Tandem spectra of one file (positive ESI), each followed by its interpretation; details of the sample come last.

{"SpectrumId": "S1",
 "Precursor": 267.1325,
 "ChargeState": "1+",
 "ions": {"121.065": [1.00, "C8H9O+"],"193.017": 0.38,"211.028": 0.27,"138.091": [0.16, "C8H12NO+"],"250.107": [0.14, "C13H16NO4+ (NH3 lost)"],"130.050": [0.14, "C5H8NO3+"],"84.044": [0.11, "C4H6NO+"],"257.033": 0.11,"267.133": [0.11, "C13H19N2O4+ (precursor)"],"239.022": 0.08,"122.068": 0.07,"164.107": [0.05, "C10H14NO+"],"72.081": [0.04, "C4H10N+"],"221.128": [0.04, "C12H17N2O2+ (CH2O2 lost)"],"167.115": 0.04}}
[M+H]+ of C13H18N2O4; best candidate, uncertain: gamma-glutamyltyramine, NC(CCC(=O)NCCc1ccc(O)cc1)C(=O)O. Class: Carboxylic acids and derivatives. RT 38 s.
Ranked candidates for C13H18N2O4 [M+H]+: 65% gamma-glutamyltyramine, NC(CCC(=O)NCCc1ccc(O)cc1)C(=O)O | 3% NC(=O)CCC(NCCc1ccc(O)cc1)C(=O)O | 32% something else

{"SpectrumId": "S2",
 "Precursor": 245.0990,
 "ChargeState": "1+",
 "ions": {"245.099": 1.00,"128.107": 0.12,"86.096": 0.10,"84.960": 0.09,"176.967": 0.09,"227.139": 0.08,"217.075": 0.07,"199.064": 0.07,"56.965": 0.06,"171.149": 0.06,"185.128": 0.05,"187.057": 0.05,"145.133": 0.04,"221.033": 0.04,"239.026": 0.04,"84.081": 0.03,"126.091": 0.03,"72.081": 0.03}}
Fragments with one fitting formula: 126.091 C7H12NO+, 86.096 C5H12N+, 84.081 C5H10N+. Often a marker: 86.096 (leucine or isoleucine immonium), 84.081 (lysine or pipecolate immonium); isomers are possible. RT 44 s.

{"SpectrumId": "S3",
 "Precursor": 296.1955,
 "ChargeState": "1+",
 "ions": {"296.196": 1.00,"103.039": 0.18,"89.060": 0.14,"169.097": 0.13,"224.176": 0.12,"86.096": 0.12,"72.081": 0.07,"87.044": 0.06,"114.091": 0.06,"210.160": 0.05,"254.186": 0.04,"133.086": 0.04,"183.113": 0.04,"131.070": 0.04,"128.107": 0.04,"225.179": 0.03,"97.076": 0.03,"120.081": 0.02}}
Losses from the precursor: C2H2O to 254.186. Tentative formulas, best first: C15H26N3O3+ (score 0.70, explains 96%). The first would be C15H25N3O3 as [M+H]+. Under C15H26N3O3+: fragments: 254.186 C13H24N3O2+, 224.176 C12H22N3O+, 210.160 C11H20N3O+, 183.113 C9H15N2O2+, 169.097 C8H13N2O2+, 131.070 C6H11O3+, 128.107 C7H14NO+, 120.081 C8H10N+, 114.091 C6H12NO+, 103.039 C4H7O3+, 97.076 C5H9N2+, 87.044 C4H7O2+, 86.096 C5H12N+, 72.081 C4H10N+. RT 42 s.

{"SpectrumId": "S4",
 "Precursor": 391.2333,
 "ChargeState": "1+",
 "ions": {"187.144": [1.00, "C9H19N2O2+"],"145.133": [0.40, "C7H17N2O+"],"128.107": [0.31, "C7H14NO+"],"86.096": [0.25, "C5H12N+"],"149.023": [0.07, "C8H5O3+"],"188.147": 0.05,"169.133": [0.04, "C9H17N2O+"]}}
Ion formula probably C20H31N4O4+. RT 43 s.

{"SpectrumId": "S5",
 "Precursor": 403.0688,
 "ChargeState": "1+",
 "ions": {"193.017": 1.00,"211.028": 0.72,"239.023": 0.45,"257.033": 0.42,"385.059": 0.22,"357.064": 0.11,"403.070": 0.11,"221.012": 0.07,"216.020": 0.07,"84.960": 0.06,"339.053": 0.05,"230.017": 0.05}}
Losses from the precursor: H2O to 385.059, CH2O2 to 357.064. RT 51 s.

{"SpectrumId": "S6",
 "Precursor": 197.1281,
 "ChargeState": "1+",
 "ions": {"197.128": [1.00, "C10H17N2O2+ (precursor)"],"111.092": [0.57, "C6H11N2+ (C4H6O2 lost)"],"86.096": [0.28, "C5H12N+"],"56.965": 0.20,"175.028": 0.17,"150.055": 0.14,"134.007": 0.11,"87.044": [0.09, "C4H7O2+"],"128.107": [0.09, "C7H14NO+ (C3H3NO lost)"],"143.012": 0.08,"184.033": 0.08,"193.038": 0.07,"97.076": [0.07, "C5H9N2+"],"140.045": 0.06,"131.060": [0.05, "C8H7N2+ (C2H10O2 lost)"],"151.059": 0.05,"174.984": 0.05,"162.113": 0.05}}
Ion formula probably C10H17N2O2+. RT 41 s.

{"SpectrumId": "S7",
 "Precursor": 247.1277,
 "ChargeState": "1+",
 "ions": {"86.096": [1.00, "C5H12N+"],"72.081": [0.60, "C4H10N+"],"132.102": [0.56, "C6H14NO2+"],"201.102": 0.54,"201.123": [0.50, "C9H17N2O3+ (CH2O2 lost)"],"116.071": [0.40, "C5H10NO2+"],"56.965": 0.37,"229.154": 0.37,"88.039": [0.35, "C3H6NO2+"],"215.089": 0.32,"84.081": [0.30, "C5H10N+"],"158.060": [0.29, "C10H8NO+ (H11NO4 lost)"],"118.086": [0.28, "C5H12NO2+"],"247.125": 0.26,"112.112": [0.25, "C7H14N+"],"166.086": [0.25, "C9H12NO2+ (CH7NO3 lost)"],"104.053": 0.24,"225.010": 0.21}}
Ion formula probably C10H19N2O5+. Class: Carboxylic acids and derivatives. RT 41 s.

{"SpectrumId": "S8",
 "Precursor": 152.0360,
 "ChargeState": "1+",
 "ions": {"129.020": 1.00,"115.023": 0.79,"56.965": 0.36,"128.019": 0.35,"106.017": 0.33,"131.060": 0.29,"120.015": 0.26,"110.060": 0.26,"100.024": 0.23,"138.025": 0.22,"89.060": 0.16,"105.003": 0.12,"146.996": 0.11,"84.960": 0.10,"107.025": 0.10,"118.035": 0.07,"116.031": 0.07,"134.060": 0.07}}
Fragments with one fitting formula: 89.060 C4H9O2+. Often a marker: 89.060 (polyethylene glycol unit); isomers are possible. RT 46 s.

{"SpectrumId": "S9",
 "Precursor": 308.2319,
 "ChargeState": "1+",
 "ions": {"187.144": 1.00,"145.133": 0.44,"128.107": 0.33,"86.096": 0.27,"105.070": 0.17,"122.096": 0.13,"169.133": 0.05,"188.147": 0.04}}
Fragments with one fitting formula: 145.133 C7H17N2O+, 128.107 C7H14NO+, 122.096 C8H12N+, 105.070 C8H9+, 86.096 C5H12N+. Often a marker: 86.096 (leucine or isoleucine immonium); isomers are possible. Tentative formulas, best first: C17H30N3O2+ (score 0.43, explains 85%). RT 41 s.

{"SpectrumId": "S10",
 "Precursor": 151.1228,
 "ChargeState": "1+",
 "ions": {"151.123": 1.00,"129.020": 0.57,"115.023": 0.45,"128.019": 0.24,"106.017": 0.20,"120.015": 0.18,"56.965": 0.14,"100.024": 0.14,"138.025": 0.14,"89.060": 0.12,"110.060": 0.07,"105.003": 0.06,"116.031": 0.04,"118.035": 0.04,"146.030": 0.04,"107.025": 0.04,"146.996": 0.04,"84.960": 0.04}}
Unassigned. RT 49 s.

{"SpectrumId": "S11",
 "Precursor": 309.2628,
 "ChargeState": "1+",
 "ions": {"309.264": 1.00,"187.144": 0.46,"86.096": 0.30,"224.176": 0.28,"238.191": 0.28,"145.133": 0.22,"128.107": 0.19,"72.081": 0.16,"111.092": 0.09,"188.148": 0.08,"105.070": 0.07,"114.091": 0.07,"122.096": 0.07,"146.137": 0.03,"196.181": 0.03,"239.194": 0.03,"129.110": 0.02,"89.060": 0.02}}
Fragments with one fitting formula: 145.133 C7H17N2O+, 128.107 C7H14NO+, 122.096 C8H12N+, 114.091 C6H12NO+, 105.070 C8H9+, 86.096 C5H12N+, 72.081 C4H10N+. Often a marker: 86.096 (leucine or isoleucine immonium); isomers are possible. RT 48 s.

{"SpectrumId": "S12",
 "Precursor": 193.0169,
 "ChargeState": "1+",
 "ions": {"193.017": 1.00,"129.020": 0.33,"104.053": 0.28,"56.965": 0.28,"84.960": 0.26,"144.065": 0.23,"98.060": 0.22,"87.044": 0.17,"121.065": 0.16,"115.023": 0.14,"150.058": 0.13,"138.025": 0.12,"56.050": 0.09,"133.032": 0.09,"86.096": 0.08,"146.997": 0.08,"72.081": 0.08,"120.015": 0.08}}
Fragments with one fitting formula: 87.044 C4H7O2+. RT 50 s.

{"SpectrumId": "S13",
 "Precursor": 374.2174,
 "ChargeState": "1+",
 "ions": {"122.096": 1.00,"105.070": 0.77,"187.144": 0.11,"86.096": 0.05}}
Fragments with one fitting formula: 122.096 C8H12N+, 105.070 C8H9+, 86.096 C5H12N+. RT 47 s.

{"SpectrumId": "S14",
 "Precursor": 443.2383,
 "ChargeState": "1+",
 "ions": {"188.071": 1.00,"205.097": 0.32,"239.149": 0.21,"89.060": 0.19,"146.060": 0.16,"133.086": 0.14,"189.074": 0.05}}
Tentative formulas, best first: C21H35N2O8+ (score 0.59, explains 90%). Under C21H35N2O8+: fragment formulas: 239.149 C10H23O6+, 205.097 C11H13N2O2+, 188.071 C11H10NO2+, 146.060 C9H8NO+, 89.060 C4H9O2+. RT 42 s.

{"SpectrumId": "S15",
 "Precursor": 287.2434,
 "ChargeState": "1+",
 "ions": {"100.076": [1.00, "C5H10NO+"],"171.149": [0.90, "C9H19N2O+"],"287.243": [0.20, "C14H31N4O2+ (precursor)"],"87.044": [0.08, "C4H7O2+"],"269.233": [0.05, "C14H29N4O+ (H2O lost)"],"72.081": [0.05, "C4H10N+"],"265.041": 0.05,"172.153": 0.04}}
Likely N1,N12-Diacetylspermine, CC(=O)NCCCNCCCCNCCCNC(C)=O (C14H30N4O2, [M+H]+). RT 48 s.
Ranked candidates for C14H30N4O2 [M+H]+: 72% N1,N12-Diacetylspermine, CC(=O)NCCCNCCCCNCCCNC(C)=O | 28% something else

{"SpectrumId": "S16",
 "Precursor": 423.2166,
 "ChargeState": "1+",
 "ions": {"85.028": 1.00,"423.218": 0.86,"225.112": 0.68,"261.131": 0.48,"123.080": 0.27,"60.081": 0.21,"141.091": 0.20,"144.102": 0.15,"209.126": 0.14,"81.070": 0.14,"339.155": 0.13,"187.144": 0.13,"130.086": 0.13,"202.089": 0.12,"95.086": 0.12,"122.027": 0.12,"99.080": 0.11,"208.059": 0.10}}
Fragments with one fitting formula: 144.102 C7H14NO2+, 141.091 C8H13O2+, 130.086 C6H12NO2+, 123.080 C8H11O+, 99.080 C6H11O+, 95.086 C7H11+, 85.028 C4H5O2+, 81.070 C6H9+, 60.081 C3H10N+. Often a marker: 85.028 (the acylcarnitine marker); isomers are possible. RT 38 s.

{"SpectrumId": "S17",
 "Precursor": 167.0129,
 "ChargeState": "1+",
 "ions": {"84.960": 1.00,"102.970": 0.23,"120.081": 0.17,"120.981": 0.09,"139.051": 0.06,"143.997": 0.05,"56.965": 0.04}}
Probably not a sample metabolite as such: calcium adduct ion, CaC5H7N2O2+. RT 43 s.

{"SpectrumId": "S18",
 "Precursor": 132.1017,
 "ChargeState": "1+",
 "ions": {"86.096": [1.00, "C5H12N+ (CH2O2 lost)"],"114.091": [0.16, "C6H12NO+ (H2O lost)"],"56.965": 0.14,"115.023": 0.14,"72.081": [0.09, "C4H10N+ (C2H4O2 lost)"],"106.017": 0.08,"129.020": 0.07,"69.070": [0.05, "C5H9+ (CH5NO2 lost)"],"72.937": 0.05}}
C6H14NO2+; most likely C6H13NO2 as [M+H]+. No structure assigned. RT 46 s.
Ranked candidates for C6H13NO2 [M+H]+: 7% Isoleucine, CCC(C)C(N)C(=O)O | 7% Leucine, CC(C)CC(N)C(=O)O | 86% something else

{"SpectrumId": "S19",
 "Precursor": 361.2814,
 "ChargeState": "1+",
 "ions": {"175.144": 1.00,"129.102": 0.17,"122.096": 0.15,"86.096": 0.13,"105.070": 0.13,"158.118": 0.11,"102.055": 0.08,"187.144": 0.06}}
Fragments with one fitting formula: 158.118 C8H16NO2+, 129.102 C6H13N2O+, 122.096 C8H12N+, 105.070 C8H9+, 102.055 C4H8NO2+, 86.096 C5H12N+. RT 38 s.

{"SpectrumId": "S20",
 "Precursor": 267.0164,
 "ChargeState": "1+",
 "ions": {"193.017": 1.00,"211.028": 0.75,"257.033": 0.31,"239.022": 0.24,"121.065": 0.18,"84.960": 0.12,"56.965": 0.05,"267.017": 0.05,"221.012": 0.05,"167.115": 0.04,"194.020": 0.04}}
Likely metal adduct ion. RT 45 s.

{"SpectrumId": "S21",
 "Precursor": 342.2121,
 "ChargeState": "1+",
 "ions": {"103.123": 1.00,"86.096": 0.95,"103.039": [0.74, "C4H7O3+"],"89.060": [0.57, "C4H9O2+"],"243.101": 0.39,"297.153": [0.34, "C12H25O8+ (C2H7N lost)"],"133.086": 0.30,"87.044": [0.30, "C4H7O2+"],"104.071": 0.27,"131.070": [0.17, "C6H11O3+"],"177.113": [0.14, "C8H17O4+"],"225.091": 0.11,"104.126": 0.11,"175.096": [0.10, "C8H15O4+"],"72.081": 0.09,"70.065": 0.08,"87.100": 0.08,"147.065": [0.08, "C6H11O4+"]}}
Ion formula probably C14H32NO8+. RT 44 s.

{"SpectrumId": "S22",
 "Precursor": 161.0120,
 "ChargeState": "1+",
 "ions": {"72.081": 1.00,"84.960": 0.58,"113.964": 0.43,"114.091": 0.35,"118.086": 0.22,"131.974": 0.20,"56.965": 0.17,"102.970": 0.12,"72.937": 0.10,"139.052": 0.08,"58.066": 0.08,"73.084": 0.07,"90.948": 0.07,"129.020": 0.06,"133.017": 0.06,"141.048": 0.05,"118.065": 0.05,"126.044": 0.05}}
Probably not a sample metabolite as such: calcium adduct ion, CaC4H9O4+. This scan alone may not settle the call. RT 47 s.

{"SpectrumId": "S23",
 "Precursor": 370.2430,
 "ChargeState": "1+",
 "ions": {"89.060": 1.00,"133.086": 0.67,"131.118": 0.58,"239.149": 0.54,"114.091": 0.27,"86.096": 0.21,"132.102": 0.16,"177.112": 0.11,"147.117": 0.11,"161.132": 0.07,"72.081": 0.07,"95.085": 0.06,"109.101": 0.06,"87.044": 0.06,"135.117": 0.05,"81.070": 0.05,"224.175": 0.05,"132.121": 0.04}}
Fragments with one fitting formula: 161.132 C12H17+, 147.117 C11H15+, 135.117 C10H15+, 132.102 C6H14NO2+, 131.118 C6H15N2O+, 114.091 C6H12NO+, 109.101 C8H13+, 95.085 C7H11+, 89.060 C4H9O2+, 87.044 C4H7O2+, 86.096 C5H12N+, 72.081 C4H10N+. Often a marker: 89.060 (polyethylene glycol unit), 86.096 (leucine or isoleucine immonium); isomers are possible. RT 48 s.

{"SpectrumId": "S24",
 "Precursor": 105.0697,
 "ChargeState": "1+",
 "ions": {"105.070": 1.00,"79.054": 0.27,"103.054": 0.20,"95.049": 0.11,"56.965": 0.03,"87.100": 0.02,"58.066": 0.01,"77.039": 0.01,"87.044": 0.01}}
Ion formula C8H9+; adduct and structure open. RT 42 s.

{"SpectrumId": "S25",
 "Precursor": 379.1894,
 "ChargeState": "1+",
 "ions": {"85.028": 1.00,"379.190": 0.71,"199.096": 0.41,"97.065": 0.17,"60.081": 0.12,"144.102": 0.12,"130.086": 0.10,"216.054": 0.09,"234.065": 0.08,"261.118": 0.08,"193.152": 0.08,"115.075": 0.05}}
Fragments with one fitting formula: 144.102 C7H14NO2+, 130.086 C6H12NO2+, 97.065 C6H9O+, 85.028 C4H5O2+, 60.081 C3H10N+. Often a marker: 85.028 (the acylcarnitine marker); isomers are possible. Tentative formulas, best first: C16H31N2O6S+ (score 0.23, explains 82%). RT 37 s.

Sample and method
Organism: Homo sapiens
Mass spectrometer: Q Exactive
Study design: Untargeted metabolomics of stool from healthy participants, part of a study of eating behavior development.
Extract: ethanol-water (9:1)
Material: stool
Method: C18 RP-UHPLC, Q Exactive, positive mode
Clinical group: healthy
Data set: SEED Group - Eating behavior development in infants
